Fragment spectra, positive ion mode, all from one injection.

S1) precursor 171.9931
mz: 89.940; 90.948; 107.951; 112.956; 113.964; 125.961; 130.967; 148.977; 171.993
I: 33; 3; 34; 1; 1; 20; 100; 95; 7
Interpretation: Reads as inorganic or metal-containing ion. Confidence 0.80. Retention time: 243 s.

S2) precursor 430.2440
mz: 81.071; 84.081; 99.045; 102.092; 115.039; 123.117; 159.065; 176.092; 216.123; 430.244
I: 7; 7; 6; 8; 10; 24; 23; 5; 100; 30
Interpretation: Likely COC(=O)CCC(=O)OCCN1C(C)(C)CC(OC(=O)CCC(=O)OC)CC1(C)C (C21H35NO8, [M+H]+). Class: Carboxylic acids and derivatives. Confidence 0.77. Retention time: 192 s.
Possible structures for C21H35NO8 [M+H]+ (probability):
- COC(=O)CCC(=O)OCCN1C(C)(C)CC(OC(=O)CCC(=O)OC)CC1(C)C (77%)
- other (23%)

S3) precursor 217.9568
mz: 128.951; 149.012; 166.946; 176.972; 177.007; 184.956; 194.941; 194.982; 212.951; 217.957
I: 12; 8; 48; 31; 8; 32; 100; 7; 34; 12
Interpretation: Reads as inorganic or metal-containing ion. Confidence 0.80. Retention time: 166 s.

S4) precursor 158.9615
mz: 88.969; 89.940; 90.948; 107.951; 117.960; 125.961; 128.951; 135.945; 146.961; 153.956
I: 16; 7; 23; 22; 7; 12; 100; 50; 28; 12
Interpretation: Reads as inorganic or metal-containing ion. Confidence 0.80. Retention time: 219 s.

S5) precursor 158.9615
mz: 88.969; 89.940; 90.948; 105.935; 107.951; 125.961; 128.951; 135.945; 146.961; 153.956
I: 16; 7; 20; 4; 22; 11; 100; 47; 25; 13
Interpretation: Reads as inorganic or metal-containing ion. Confidence 0.80. Retention time: 178 s.

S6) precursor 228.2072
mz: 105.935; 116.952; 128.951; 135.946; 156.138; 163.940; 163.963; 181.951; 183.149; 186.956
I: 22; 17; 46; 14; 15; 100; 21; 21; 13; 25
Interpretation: Reads as inorganic or metal-containing ion. Confidence 0.80. Retention time: 241 s.

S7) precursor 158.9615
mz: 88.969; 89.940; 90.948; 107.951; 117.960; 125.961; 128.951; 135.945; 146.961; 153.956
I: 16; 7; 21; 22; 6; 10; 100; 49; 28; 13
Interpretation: Reads as inorganic or metal-containing ion. Confidence 0.80. Retention time: 199 s.

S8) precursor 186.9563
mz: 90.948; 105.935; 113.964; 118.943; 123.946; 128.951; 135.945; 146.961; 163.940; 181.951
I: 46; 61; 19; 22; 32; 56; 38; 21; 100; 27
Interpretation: Reads as inorganic or metal-containing ion. Confidence 0.80. Retention time: 132 s.

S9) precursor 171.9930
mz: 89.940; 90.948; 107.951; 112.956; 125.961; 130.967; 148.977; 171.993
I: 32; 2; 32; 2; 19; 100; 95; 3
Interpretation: Reads as inorganic or metal-containing ion. Confidence 0.80. Retention time: 118 s.

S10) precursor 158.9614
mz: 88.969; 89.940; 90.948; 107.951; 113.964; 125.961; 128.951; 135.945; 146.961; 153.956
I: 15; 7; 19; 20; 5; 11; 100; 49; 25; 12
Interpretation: Reads as inorganic or metal-containing ion. Confidence 0.80. Retention time: 153 s.

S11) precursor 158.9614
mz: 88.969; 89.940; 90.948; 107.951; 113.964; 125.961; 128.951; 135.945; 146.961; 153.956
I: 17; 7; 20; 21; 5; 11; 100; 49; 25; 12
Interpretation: Reads as inorganic or metal-containing ion. Confidence 0.80. Retention time: 66 s.

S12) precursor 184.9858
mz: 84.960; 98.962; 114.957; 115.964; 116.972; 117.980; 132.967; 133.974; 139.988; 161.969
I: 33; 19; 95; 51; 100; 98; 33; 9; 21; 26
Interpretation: Reads as inorganic or metal-containing ion. Confidence 0.80. Retention time: 321 s.

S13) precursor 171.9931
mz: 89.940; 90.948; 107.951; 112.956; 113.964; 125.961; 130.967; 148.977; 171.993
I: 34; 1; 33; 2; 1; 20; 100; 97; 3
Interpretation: Reads as inorganic or metal-containing ion. Confidence 0.80. Retention time: 169 s.

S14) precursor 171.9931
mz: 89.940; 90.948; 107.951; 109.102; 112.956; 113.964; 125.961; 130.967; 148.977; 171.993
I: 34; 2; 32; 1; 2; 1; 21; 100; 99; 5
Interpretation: Reads as inorganic or metal-containing ion. Confidence 0.80. Retention time: 200 s.

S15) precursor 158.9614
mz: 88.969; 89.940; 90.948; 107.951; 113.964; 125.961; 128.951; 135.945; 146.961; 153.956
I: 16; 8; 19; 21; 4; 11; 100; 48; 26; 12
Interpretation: Reads as inorganic or metal-containing ion. Confidence 0.80. Retention time: 86 s.

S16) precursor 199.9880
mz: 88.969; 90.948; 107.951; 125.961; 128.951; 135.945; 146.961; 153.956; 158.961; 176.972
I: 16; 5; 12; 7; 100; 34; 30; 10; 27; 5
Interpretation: Reads as inorganic or metal-containing ion. Confidence 0.80. Retention time: 241 s.

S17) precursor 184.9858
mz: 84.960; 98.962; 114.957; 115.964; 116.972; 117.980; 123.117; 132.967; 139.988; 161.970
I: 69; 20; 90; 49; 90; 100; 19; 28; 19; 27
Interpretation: Reads as inorganic or metal-containing ion. Confidence 0.80. Retention time: 268 s.

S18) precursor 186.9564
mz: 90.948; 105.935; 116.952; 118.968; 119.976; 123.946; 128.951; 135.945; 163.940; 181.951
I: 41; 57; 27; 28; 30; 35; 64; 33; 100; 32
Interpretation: Reads as inorganic or metal-containing ion. Confidence 0.80. Retention time: 193 s.

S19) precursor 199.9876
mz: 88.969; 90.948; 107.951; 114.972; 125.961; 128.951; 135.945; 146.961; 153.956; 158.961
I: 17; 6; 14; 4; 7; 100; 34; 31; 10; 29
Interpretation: Reads as inorganic or metal-containing ion. Confidence 0.80. Retention time: 79 s.

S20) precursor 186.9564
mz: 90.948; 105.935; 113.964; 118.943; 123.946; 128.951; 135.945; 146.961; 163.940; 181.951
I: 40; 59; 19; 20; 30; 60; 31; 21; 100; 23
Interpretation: Reads as inorganic or metal-containing ion. Confidence 0.80. Retention time: 96 s.

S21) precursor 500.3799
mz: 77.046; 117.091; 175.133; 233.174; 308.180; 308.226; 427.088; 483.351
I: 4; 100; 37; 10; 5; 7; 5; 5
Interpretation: Tentatively PPG (8), CC(O)COC(C)COC(C)COC(C)COC(C)COC(C)COC(C)COC(C)CO (C24H50O9, [M+NH4]+). Class: Organooxygen compounds. Confidence 0.64. Retention time: 269 s.
Possible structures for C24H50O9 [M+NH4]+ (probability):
- PPG (8), CC(O)COC(C)COC(C)COC(C)COC(C)COC(C)COC(C)COC(C)CO (64%)
- OCCCOCCCOCCCOCCCOCCCOCCCOCCCOCCCO (5%)
- CC(O)COC(C)COC(C)COC(C)COCC(C)OCC(C)OCC(C)OCC(C)O (4%)
- other (27%)

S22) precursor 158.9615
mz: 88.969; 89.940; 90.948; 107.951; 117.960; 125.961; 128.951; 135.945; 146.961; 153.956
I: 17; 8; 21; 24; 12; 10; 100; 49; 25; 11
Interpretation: Reads as inorganic or metal-containing ion. Confidence 0.80. Retention time: 245 s.

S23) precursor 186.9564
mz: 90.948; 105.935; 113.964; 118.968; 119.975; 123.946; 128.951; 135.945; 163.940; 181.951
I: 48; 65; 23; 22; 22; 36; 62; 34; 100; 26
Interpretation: Reads as inorganic or metal-containing ion. Confidence 0.80. Retention time: 167 s.

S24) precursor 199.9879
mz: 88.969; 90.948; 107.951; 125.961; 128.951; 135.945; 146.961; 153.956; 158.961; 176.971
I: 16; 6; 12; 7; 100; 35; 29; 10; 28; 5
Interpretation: Reads as inorganic or metal-containing ion. Confidence 0.80. Retention time: 200 s.

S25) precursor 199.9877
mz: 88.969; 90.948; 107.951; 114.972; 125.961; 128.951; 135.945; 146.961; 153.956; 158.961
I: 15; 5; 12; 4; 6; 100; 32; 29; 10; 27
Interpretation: Reads as inorganic or metal-containing ion. Confidence 0.80. Retention time: 122 s.

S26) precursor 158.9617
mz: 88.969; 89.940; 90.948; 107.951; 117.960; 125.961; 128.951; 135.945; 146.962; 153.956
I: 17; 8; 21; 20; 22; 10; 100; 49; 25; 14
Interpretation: Reads as inorganic or metal-containing ion. Confidence 0.80. Retention time: 275 s.

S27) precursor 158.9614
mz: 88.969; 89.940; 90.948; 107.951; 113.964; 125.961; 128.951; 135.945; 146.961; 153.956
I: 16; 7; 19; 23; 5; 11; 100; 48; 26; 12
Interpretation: Reads as inorganic or metal-containing ion. Confidence 0.80. Retention time: 132 s.

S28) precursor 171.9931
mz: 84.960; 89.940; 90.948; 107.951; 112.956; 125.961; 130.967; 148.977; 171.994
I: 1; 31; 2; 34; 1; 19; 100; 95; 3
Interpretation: Reads as inorganic or metal-containing ion. Confidence 0.80. Retention time: 144 s.

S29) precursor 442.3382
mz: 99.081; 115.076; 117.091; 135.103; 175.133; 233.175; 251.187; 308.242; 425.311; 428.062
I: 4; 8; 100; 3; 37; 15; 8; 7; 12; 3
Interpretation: Tentatively PPG (7), CC(O)COC(C)COC(C)COC(C)COC(C)COC(C)COC(C)CO (C21H44O8, [M+NH4]+). Class: Organooxygen compounds. Confidence 0.68. Retention time: 254 s.
Possible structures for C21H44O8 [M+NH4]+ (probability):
- PPG (7), CC(O)COC(C)COC(C)COC(C)COC(C)COC(C)COC(C)CO (68%)
- CC(O)COCC(C)OCC(C)OCC(C)OCC(C)OCC(C)OCC(C)O (4%)
- other (28%)

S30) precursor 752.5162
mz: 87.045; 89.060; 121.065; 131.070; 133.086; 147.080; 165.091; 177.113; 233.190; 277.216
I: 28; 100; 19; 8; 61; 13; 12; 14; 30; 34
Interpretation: Tentatively CC(C)(C)CC(C)(C)c1ccc(OCCOCCOCCOCCOCCOCCOCCOCCOCCOCCOCCOCCO)cc1 (C38H70O13, [M+NH4]+). Class: Benzene and substituted derivatives. Confidence 0.59. Retention time: 364 s.
Possible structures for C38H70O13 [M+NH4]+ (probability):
- CC(C)(C)CC(C)(C)c1ccc(OCCOCCOCCOCCOCCOCCOCCOCCOCCOCCOCCOCCO)cc1 (59%)
- CCCCCCCCc1ccc(OCCOCCOCCOCCOCCOCCOCCOCCOCCOCCOCCOCCO)cc1 (8%)
- other (33%)

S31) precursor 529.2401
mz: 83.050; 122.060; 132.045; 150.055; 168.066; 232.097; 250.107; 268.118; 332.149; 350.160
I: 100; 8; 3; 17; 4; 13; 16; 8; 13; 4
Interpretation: Tentative formulas, best first: C24H37N2O11+ (score 0.63, explains 95%); C25H41N2O6S2+ (score 0.30, explains 95%). Top candidate: [M+NH4]+ of C24H33NO11. By mass alone: 122.060 C7H8NO+, 83.050 C5H7O+. Retention time: 229 s.

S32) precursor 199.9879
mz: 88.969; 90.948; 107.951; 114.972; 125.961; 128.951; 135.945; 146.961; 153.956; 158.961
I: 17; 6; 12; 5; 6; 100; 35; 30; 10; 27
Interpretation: Reads as inorganic or metal-containing ion. Confidence 0.80. Retention time: 178 s.

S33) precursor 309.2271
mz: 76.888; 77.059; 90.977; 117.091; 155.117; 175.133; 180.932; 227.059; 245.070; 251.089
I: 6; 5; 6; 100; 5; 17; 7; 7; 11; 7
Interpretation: Tentatively PPG (5), CC(O)COC(C)COC(C)COC(C)COC(C)CO (C15H32O6, [M+H]+). A better scan would help confirm this. Confidence 0.54. Retention time: 220 s.
Possible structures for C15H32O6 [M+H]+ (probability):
- PPG (5), CC(O)COC(C)COC(C)COC(C)COC(C)CO (54%)
- CC(O)COCC(C)OC(C)COCC(C)OC(C)CO (4%)
- CC(O)COC(C)COCC(C)OCC(C)OCC(C)O (3%)
- other (39%)

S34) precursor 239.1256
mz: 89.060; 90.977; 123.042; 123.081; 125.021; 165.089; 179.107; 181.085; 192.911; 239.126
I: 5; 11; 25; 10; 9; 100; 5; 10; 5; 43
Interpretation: Ion C11H20NaO4+, likely [M+Na]+ of C11H20O4; structure open. Confidence 0.82. Retention time: 226 s.

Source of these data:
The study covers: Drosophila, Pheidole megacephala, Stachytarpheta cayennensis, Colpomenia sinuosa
Instrument: Q Exactive
Preparation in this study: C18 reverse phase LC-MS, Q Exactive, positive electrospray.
Latitude and longitude as deposited: 21.63 N, 158.05 W
Extract: methanol-water (7:3)
Method: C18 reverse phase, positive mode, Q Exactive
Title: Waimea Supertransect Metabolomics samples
